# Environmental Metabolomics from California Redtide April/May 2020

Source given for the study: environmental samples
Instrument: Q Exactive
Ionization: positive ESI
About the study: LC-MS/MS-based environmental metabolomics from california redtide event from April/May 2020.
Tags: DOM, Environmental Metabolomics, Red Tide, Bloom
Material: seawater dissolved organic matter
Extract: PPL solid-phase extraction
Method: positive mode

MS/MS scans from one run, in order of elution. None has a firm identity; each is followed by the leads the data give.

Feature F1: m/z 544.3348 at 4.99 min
strong (>30%): 86.097 [C5H12N+]
medium (5-30%): 84.045 [C4H6NO+] 120.081 [C8H10N+] 132.102 [C6H14NO2+] 143.118 [C7H15N2O+] 148.061 [C5H10NO4+] 157.134 [C8H17N2O+] 171.113 [C8H15N2O2+] 185.129 [C9H17N2O2+] 199.180 [C11H23N2O+] 201.124 [C9H17N2O3+] 215.139 [C10H19N2O3+] 227.175 [C12H23N2O2+] 229.118 [C10H17N2O4+] 243.134 [C11H19N2O4+] 284.197 [C14H26N3O3+] 300.155 [C13H22N3O5+] 342.202 [C16H28N3O5+]
Ion C25H46N5O8+, likely [M+H]+ of C25H45N5O8; structure open. Confidence 0.82.

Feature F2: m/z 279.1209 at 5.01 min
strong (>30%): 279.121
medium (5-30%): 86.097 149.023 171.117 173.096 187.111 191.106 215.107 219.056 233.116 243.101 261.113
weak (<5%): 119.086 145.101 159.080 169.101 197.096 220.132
Losses from the precursor: 2 H2O to 243.101, CH2O2 to 233.116. Low-mass fragments fit 171.117 C13H15+, 169.101 C13H13+, 145.101 C11H13+, 119.086 C9H11+, 86.097 C5H12N+. Often a marker: 86.097 (leucine or isoleucine immonium); isomers are possible.

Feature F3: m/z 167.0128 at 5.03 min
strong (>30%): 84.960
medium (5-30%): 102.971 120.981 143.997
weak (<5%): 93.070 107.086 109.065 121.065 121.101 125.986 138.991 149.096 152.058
Likely inorganic or metal-containing ion. Confidence 0.80.

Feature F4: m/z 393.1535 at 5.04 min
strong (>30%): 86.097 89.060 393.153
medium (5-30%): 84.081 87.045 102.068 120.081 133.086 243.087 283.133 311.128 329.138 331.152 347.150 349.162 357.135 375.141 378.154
Losses from the precursor: CH2O2 + H2O to 329.138. Low-mass fragments fit 133.086 C6H13O3+, 120.081 C8H10N+, 89.060 C4H9O2+, 87.045 C4H7O2+, 86.097 C5H12N+. Often a marker: 133.086 (polyethylene glycol unit), 120.081 (phenylalanine immonium), 89.060 (polyethylene glycol unit); isomers are possible.

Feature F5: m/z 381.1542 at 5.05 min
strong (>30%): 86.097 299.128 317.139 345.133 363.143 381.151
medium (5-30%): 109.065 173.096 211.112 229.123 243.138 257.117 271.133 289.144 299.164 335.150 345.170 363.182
Losses from the precursor: 2 H2O to 345.133, CH2O2 to 335.150, CH2O2 + H2O to 317.139. Low-mass fragments fit 109.065 C7H9O+, 86.097 C5H12N+. Often a marker: 86.097 (leucine or isoleucine immonium); isomers are possible.

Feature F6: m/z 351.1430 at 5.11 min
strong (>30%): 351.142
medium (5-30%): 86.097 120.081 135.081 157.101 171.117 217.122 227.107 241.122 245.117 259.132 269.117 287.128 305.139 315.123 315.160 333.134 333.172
Losses from the precursor: H2O to 333.134, 2 H2O to 315.123, CH2O2 to 305.139, CH2O2 + H2O to 287.128. Low-mass fragments fit 171.117 C13H15+, 157.101 C12H13+, 135.081 C9H11O+, 120.081 C8H10N+, 86.097 C5H12N+. Often a marker: 120.081 (phenylalanine immonium), 86.097 (leucine or isoleucine immonium); isomers are possible.

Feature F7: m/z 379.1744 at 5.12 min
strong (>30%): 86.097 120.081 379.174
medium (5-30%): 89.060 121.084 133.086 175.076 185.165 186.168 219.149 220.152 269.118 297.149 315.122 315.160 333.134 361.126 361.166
Losses from the precursor: H2O to 361.166, C2H6O to 333.134, CH2O2 + H2O to 315.160. Low-mass fragments fit 133.086 C6H13O3+, 120.081 C8H10N+, 89.060 C4H9O2+, 86.097 C5H12N+. Often a marker: 133.086 (polyethylene glycol unit), 120.081 (phenylalanine immonium), 89.060 (polyethylene glycol unit); isomers are possible.

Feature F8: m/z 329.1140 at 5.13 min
strong (>30%): 148.004
medium (5-30%): 86.097 [C5H12N+] 109.102 [C8H13+] 125.097 [C8H13O+] 189.127 205.026 [C4H10N2NaO4S+] 229.053 [C10H13O4S+] 311.135
weak (<5%): 95.050 105.070 119.086 131.086 135.081 145.101 [C11H13+] 151.076 293.137 294.141 311.103
Ion formula probably C12H22N2NaO5S+. Confidence 0.70.
Structure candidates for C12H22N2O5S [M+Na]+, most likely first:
- 0.18 CCCCCC=CC(=O)NCC(=O)NCCS(=O)(=O)O (in silico)
- 0.82 other

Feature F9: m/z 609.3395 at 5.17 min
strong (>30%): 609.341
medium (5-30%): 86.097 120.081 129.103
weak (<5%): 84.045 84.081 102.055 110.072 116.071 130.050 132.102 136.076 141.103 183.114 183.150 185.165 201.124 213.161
Low-mass fragments fit 141.103 C7H13N2O+, 136.076 C8H10NO+, 132.102 C6H14NO2+, 130.050 C5H8NO3+, 129.103 C6H13N2O+, 120.081 C8H10N+, 116.071 C5H10NO2+, 110.072 C5H8N3+, 102.055 C4H8NO2+, 86.097 C5H12N+, 84.081 C5H10N+, 84.045 C4H6NO+. Often a marker: 120.081 (phenylalanine immonium), 86.097 (leucine or isoleucine immonium), 84.081 (lysine or pipecolate immonium); isomers are possible.

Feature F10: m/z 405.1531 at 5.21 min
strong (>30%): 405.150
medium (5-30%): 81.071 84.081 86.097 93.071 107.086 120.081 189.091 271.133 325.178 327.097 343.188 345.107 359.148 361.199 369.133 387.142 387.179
Losses from the precursor: 2 H2O to 369.133, CH2O2 to 359.148. Low-mass fragments fit 120.081 C8H10N+, 107.086 C8H11+, 93.071 C7H9+, 86.097 C5H12N+, 84.081 C5H10N+, 81.071 C6H9+. Often a marker: 120.081 (phenylalanine immonium), 86.097 (leucine or isoleucine immonium), 84.081 (lysine or pipecolate immonium); isomers are possible.

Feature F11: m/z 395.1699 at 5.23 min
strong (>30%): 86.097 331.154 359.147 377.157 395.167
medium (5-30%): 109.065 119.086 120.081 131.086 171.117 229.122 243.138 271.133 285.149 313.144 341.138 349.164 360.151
Losses from the precursor: CH2O2 to 349.164, 3 H2O to 341.138, CH2O2 + H2O to 331.154. Low-mass fragments fit 171.117 C13H15+, 131.086 C10H11+, 120.081 C8H10N+, 119.086 C9H11+, 109.065 C7H9O+, 86.097 C5H12N+. Often a marker: 120.081 (phenylalanine immonium), 86.097 (leucine or isoleucine immonium); isomers are possible.

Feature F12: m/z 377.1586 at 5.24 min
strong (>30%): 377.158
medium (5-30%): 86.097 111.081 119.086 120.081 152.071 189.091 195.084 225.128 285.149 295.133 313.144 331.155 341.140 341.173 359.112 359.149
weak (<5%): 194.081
Losses from the precursor: H2O to 359.149, CH2O2 to 331.155, CH2O2 + H2O to 313.144. Low-mass fragments fit 152.071 C8H10NO2+, 120.081 C8H10N+, 119.086 C9H11+, 111.081 C7H11O+, 86.097 C5H12N+. Often a marker: 120.081 (phenylalanine immonium), 86.097 (leucine or isoleucine immonium); isomers are possible.

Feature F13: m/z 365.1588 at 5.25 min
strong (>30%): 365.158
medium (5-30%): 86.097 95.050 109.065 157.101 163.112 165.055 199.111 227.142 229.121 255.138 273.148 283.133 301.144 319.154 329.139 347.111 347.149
Losses from the precursor: H2O to 347.149, 2 H2O to 329.139, CH2O2 to 319.154, CH2O2 + H2O to 301.144. Low-mass fragments fit 163.112 C11H15O+, 157.101 C12H13+, 109.065 C7H9O+, 95.050 C6H7O+, 86.097 C5H12N+. Often a marker: 86.097 (leucine or isoleucine immonium); isomers are possible.

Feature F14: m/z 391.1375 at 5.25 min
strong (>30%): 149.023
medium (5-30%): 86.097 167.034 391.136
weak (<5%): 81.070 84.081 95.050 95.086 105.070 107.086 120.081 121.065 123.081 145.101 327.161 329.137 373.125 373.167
Tentative formulas, best first: C19H20N4NaO4+ 0.12; C15H24ClN4O6+ 0.09. Low-mass fragments fit 86.097 C5H12N+.

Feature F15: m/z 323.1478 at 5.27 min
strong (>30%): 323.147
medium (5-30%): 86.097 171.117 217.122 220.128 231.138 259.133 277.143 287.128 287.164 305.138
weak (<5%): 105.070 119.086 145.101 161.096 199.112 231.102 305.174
Losses from the precursor: H2O to 305.138, 2 H2O to 287.128, CH2O2 to 277.143, CH2O2 + H2O to 259.133. Low-mass fragments fit 171.117 C13H15+, 145.101 C11H13+, 119.086 C9H11+, 105.070 C8H9+.

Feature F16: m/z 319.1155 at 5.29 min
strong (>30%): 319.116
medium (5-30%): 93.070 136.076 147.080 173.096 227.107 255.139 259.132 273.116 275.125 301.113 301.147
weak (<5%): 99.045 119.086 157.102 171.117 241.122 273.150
Losses from the precursor: CO2 to 275.125. Low-mass fragments fit 157.102 C12H13+, 136.076 C8H10NO+, 119.086 C9H11+, 99.045 C5H7O2+, 93.070 C7H9+. Often a marker: 136.076 (tyrosine immonium); isomers are possible.

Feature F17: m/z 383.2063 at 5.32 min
strong (>30%): 163.112 [C11H15O+] 181.122 [C11H17O2+]
medium (5-30%): 83.050 [C5H7O+] 125.060 [C7H9O2+] 347.185 [C20H27O5+ loss of 2 H2O] 383.203 [precursor]
weak (<5%): 86.097 95.050 119.086 145.101 149.060 [C9H9O2+] 157.101 203.106 283.169 329.174 347.148 348.151 365.159
Ion formula probably C20H31O7+. Confidence 0.81.

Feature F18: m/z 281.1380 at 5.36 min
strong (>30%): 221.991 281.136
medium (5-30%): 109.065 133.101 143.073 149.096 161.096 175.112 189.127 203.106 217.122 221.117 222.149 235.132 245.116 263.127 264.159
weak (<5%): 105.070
Losses from the precursor: H2O to 263.127, CH2O2 to 235.132, CH2O2 + H2O to 217.122. Low-mass fragments fit 133.101 C10H13+, 109.065 C7H9O+.

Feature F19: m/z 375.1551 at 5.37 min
strong (>30%): 152.071 [C8H10NO2+] 194.081 [C10H12NO3+]
weak (<5%): 84.081 86.097 95.050 96.081 105.070 120.081 122.097 134.060 148.076 166.086 255.112 287.137 315.131 329.141 347.160 357.133
Ion C19H23N2O6+, likely [M+H]+ of C19H22N2O6; structure open. Confidence 0.80.
Structure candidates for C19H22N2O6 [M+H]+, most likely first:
- 0.46 Cc1c(C=O)[nH]c(Cc2[nH]c(C=O)c(C)c2CCC(=O)O)c1CCC(=O)O
- 0.03 Cc1c(Cc2[nH]c(C=O)c(CCC(=O)O)c2C)[nH]c(C=O)c1CCC(=O)O (in silico)
- 0.51 other

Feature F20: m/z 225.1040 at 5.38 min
strong (>30%): 109.102 [C8H13+] 143.026 [C7H8ClO+ loss of C6H10] 147.117 [C11H15+ loss of C2H3ClO] 157.042 [C8H10ClO+ loss of C5H8] 171.117 [C13H15+ loss of H3ClO] 189.127 [C13H17O+ loss of HCl] 207.138 225.105 [precursor]
medium (5-30%): 99.045 107.086 [C8H11+] 119.086 [C9H11+] 123.081 [C8H11O+] 145.101 [C11H13+ loss of C2H5ClO] 147.080 [C10H11O+ loss of C3H7Cl] 149.096 [C10H13O+ loss of C3H5Cl] 165.046 [C10H10Cl+ loss of C3H8O] 169.041 [C9H10ClO+ loss of C4H8] 207.093 [C13H16Cl+ loss of H2O]
Ion C13H18ClO+, likely [M+H]+ of C13H17ClO; structure open. Confidence 0.89.

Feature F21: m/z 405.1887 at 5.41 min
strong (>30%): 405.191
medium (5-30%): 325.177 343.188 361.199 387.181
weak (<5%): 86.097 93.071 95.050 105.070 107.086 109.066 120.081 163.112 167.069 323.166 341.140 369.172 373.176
Losses from the precursor: CO2 to 361.199. Low-mass fragments fit 163.112 C11H15O+, 120.081 C8H10N+, 105.070 C8H9+, 86.097 C5H12N+. Often a marker: 86.097 (leucine or isoleucine immonium); isomers are possible.

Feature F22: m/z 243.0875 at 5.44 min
strong (>30%): 243.087 [precursor]
medium (5-30%): 172.087 [C10H10N3+ loss of C2HNO2] 216.077 [C11H10N3O2+ loss of HCN]
weak (<5%): 95.086 107.086 109.102 119.086 [C9H11+] 121.101 123.081 137.096 147.081 [C10H11O+ loss of C2N4O] 155.107 165.091 179.107 197.117 198.067 [C11H8N3O+ loss of CH3NO] 200.082 [C11H10N3O+ loss of HNCO] 207.101
Likely lumichrome, Cc1cc2nc3[nH]c(=O)[nH]c(=O)c3nc2cc1C or a close isomer (C12H10N4O2, [M+H]+). Confidence 0.87.

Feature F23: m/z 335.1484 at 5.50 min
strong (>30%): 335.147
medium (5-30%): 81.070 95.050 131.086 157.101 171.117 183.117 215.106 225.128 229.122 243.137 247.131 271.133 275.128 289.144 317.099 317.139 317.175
Losses from the precursor: H2O to 317.139, CH2O2 to 289.144, C2H4O2 to 275.128, CH2O2 + H2O to 271.133. Low-mass fragments fit 171.117 C13H15+, 131.086 C10H11+, 95.050 C6H7O+, 81.070 C6H9+.

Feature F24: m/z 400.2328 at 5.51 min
strong (>30%): 181.122 [C11H17O2+]
medium (5-30%): 125.060 [C7H9O2+] 163.112 [C11H15O+] 301.143 [C18H21O4+ loss of C2H13NO3] 311.164 [C20H23O3+ loss of H11NO4] 319.153 [C18H23O5+ loss of C2H11NO2] 329.175 [C20H25O4+ loss of H9NO3] 347.185 [C20H27O5+ loss of 2 H2O + NH3] 365.159 382.203
weak (<5%): 86.097 121.101 149.060 [C9H9O2+] 157.101 209.081 [C11H13O4+] 283.169 301.179 347.148
Ion C20H34NO7+, likely [M+NH4]+ of C20H30O7; structure open. A better scan would help confirm this. Confidence 0.77.

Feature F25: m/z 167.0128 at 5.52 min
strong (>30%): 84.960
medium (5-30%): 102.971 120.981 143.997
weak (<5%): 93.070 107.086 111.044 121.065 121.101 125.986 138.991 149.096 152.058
Likely inorganic or metal-containing ion. Confidence 0.80.
